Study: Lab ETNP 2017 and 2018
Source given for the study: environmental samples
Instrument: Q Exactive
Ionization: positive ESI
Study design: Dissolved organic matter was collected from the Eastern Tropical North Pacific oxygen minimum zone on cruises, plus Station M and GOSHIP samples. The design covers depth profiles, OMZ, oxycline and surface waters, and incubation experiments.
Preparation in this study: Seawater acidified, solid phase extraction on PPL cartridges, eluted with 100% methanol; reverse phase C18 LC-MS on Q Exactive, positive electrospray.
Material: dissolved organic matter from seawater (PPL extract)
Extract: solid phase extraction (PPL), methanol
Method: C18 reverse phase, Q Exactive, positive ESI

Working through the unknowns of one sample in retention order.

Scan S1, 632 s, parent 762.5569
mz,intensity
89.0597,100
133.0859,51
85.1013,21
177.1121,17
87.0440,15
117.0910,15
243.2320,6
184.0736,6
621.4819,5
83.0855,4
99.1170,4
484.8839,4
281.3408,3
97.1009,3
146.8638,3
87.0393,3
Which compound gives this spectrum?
Best ion formula, uncertain: C37H80NO14+. (p = 0.60).
Annotated peaks: 243.2320 = C15H31O2+; 177.1121 = C8H17O4+; 133.0859 = C6H13O3+; 117.0910 = C6H13O2+; 89.0597 = C4H9O2+; 87.0440 = C4H7O2+; 85.1013 = C6H13+
Chance of each structure for C37H76O14 [M+NH4]+: CCCCCCCCCCOCC(C)OCCOCCOCCOCCOCCOCCOCCOCCOCCOCCOCCOCCO (in silico), p=12%; CCCCCCCCCCCOCCOCCOCCOCCOCCOCCOCCOCCOCCOCCOCCOCCOCCO, p=3%; not listed, p=85%

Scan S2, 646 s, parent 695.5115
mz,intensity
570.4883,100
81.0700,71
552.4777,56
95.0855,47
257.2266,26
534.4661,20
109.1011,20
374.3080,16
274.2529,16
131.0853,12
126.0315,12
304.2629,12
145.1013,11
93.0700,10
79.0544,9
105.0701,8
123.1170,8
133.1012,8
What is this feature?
Low-mass fragments fit 145.1013 C11H13+, 133.1012 C10H13+, 131.0853 C10H11+, 123.1170 C9H15+, 109.1011 C8H13+, 105.0701 C8H9+, 95.0855 C7H11+, 93.0700 C7H9+, 81.0700 C6H9+, 79.0544 C6H7+. Tentative formulas, best first: C39H72N2O6P+, score 0.17. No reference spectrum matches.

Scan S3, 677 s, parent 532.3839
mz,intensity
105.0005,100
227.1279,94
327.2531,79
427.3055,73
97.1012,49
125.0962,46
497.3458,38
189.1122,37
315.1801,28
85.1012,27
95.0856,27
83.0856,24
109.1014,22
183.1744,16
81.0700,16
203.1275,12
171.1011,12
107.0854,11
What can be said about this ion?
Best ion formula, uncertain: C28H54NO8+. Another ion of the same compound would help confirm this. (p = 0.70).
Annotated peaks: 427.3055 = C24H43O6+; 327.2531 = C19H35O4+; 315.1801 = C16H27O6+; 227.1279 = C12H19O4+; 203.1275 = C10H19O4+; 189.1122 = C9H17O4+; 183.1744 = C12H23O+; 171.1011 = C9H15O3+; 125.0962 = C8H13O+; 109.1014 = C8H13+; 107.0854 = C8H11+; 97.1012 = C7H13+; 95.0856 = C7H11+; 85.1012 = C6H13+; 83.0856 = C6H11+; 81.0700 = C6H9+

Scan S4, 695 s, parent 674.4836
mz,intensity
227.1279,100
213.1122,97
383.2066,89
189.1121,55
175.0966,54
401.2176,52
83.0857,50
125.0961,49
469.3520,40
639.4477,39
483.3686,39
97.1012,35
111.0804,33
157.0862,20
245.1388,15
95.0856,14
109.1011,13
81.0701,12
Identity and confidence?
Best ion formula, uncertain: C36H68NO10+.
Annotated peaks: 639.4477 = C36H63O9+ (loss of H2O + NH3); 483.3686 = C28H51O6+; 469.3520 = C27H49O6+; 401.2176 = C20H33O8+; 245.1388 = C12H21O5+; 227.1279 = C12H19O4+; 213.1122 = C11H17O4+; 189.1121 = C9H17O4+; 175.0966 = C8H15O4+; 157.0862 = C8H13O3+; 125.0961 = C8H13O+; 111.0804 = C7H11O+; 109.1011 = C8H13+; 97.1012 = C7H13+; 95.0856 = C7H11+; 83.0857 = C6H11+; 81.0701 = C6H9+

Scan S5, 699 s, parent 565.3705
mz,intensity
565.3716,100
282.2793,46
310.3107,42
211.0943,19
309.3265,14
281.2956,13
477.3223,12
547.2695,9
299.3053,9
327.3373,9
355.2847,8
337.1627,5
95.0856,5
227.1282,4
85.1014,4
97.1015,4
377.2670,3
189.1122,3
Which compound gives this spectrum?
Low-mass fragments fit 97.1015 C7H13+, 95.0856 C7H11+, 85.1014 C6H13+. No confident formula. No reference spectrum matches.

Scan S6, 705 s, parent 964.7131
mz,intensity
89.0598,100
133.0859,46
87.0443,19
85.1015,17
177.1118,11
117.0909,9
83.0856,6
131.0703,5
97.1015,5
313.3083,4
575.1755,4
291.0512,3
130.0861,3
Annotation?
[M+NH4]+ of C48H98O17; a weak lead is CCCCCCCCCCCCCCCCOCCOCCOCCOCCOCCOCCOCCOCCOCCOCCOCCOCCOCCOCCOCCOCCO or something close to it. (p = 0.62).
Annotated peaks: 177.1118 = C8H17O4+; 133.0859 = C6H13O3+; 131.0703 = C6H11O3+; 117.0909 = C6H13O2+; 97.1015 = C7H13+; 89.0598 = C4H9O2+; 87.0443 = C4H7O2+; 85.1015 = C6H13+; 83.0856 = C6H11+
Chance of each structure for C48H98O17 [M+NH4]+: CCCCCCCCCCCCCCCCOCCOCCOCCOCCOCCOCCOCCOCCOCCOCCOCCOCCOCCOCCOCCOCCO, p=62%; not listed, p=38%

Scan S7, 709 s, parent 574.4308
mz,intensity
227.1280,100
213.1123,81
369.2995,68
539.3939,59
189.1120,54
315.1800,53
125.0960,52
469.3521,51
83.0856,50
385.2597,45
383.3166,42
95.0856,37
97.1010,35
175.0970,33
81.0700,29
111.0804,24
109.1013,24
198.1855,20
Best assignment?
Best ion formula, uncertain: C31H60NO8+.
Annotated peaks: 539.3939 = C31H55O7+ (loss of H2O + NH3); 469.3521 = C27H49O6+; 385.2597 = C21H37O6+; 383.3166 = C23H43O4+; 369.2995 = C22H41O4+; 315.1800 = C16H27O6+; 227.1280 = C12H19O4+; 213.1123 = C11H17O4+; 198.1855 = C12H24NO+; 189.1120 = C9H17O4+; 175.0970 = C8H15O4+; 125.0960 = C8H13O+; 111.0804 = C7H11O+; 109.1013 = C8H13+; 97.1010 = C7H13+; 95.0856 = C7H11+; 83.0856 = C6H11+; 81.0700 = C6H9+

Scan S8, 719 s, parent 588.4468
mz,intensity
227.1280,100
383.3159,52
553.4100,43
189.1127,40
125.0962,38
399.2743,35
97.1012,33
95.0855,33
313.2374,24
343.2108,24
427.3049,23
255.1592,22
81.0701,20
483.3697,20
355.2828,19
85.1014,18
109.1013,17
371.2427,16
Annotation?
Best ion formula, uncertain: C32H62NO8+.
Annotated peaks: 553.4100 = C32H57O7+ (loss of H2O + NH3); 483.3697 = C28H51O6+; 427.3049 = C24H43O6+; 399.2743 = C22H39O6+; 383.3159 = C23H43O4+; 371.2427 = C20H35O6+; 343.2108 = C18H31O6+; 313.2374 = C18H33O4+; 255.1592 = C14H23O4+; 227.1280 = C12H19O4+; 189.1127 = C9H17O4+; 125.0962 = C8H13O+; 109.1013 = C8H13+; 97.1012 = C7H13+; 95.0855 = C7H11+; 85.1014 = C6H13+; 81.0701 = C6H9+
